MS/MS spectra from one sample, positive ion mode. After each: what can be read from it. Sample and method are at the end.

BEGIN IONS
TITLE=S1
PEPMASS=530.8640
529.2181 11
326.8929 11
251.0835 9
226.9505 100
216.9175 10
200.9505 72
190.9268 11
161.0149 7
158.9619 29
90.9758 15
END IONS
Reads as inorganic or metal-containing ion. Confidence 0.80. It comes off at 783 s.

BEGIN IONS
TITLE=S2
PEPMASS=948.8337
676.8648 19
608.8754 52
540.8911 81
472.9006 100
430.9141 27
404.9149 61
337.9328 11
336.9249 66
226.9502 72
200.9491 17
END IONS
Likely salt cluster ion: C12H14N2O28Na12K+. Confidence 0.78. It comes off at 793 s.

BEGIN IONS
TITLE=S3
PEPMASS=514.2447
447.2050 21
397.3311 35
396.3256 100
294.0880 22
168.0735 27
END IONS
Best ion formula, uncertain: C28H36NO8+. Another ion of the same compound would help confirm this. Some main peaks are unassigned, so the spectrum may be mixed. It comes off at 271 s.

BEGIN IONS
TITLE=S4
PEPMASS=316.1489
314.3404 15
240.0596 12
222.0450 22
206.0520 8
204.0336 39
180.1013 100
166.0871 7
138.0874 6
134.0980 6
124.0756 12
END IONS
Likely calcium adduct ion: CaC13H26NO5+. Confidence 0.51. It comes off at 343 s.

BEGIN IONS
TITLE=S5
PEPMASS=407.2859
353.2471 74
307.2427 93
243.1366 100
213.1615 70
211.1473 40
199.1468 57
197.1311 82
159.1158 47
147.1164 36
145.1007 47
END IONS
[M+H]+ of C24H38O5; best candidate, uncertain: 3-alpha-7-beta-12-keto, CC(CCC(=O)O)C1CCC2C3C(O)CC4CC(O)CCC4(C)C3CC(=O)C12C. Class: Steroids and steroid derivatives. Confidence 0.69. It comes off at 311 s.
Peak assignments: 145.1007 = C11H13+; 147.1164 = C11H15+; 159.1158 = C12H15+; 197.1311 = C15H17+; 199.1468 = C15H19+; 211.1473 = C16H19+ (loss of C8H20O5); 213.1615 = C16H21+ (loss of C8H18O5); 307.2427 = C23H31+ (loss of CH8O5); 353.2471 = C24H33O2+ (loss of 3 H2O)
Structure candidates for C24H38O5 [M+H]+, most likely first: 3-alpha-7-beta-12-keto, CC(CCC(=O)O)C1CCC2C3C(O)CC4CC(O)CCC4(C)C3CC(=O)C12C 0.69; CC(CCC(=O)O)C1CC(=O)C2C3CCC4CC(O)CCC4(C)C3CC(O)C12C 0.03; something else 0.28

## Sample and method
Organism: Homo sapiens
Mass spectrometer: maXis
Sample: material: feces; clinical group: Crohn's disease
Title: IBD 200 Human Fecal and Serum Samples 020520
Tags: human, fecal, IBD
Accession: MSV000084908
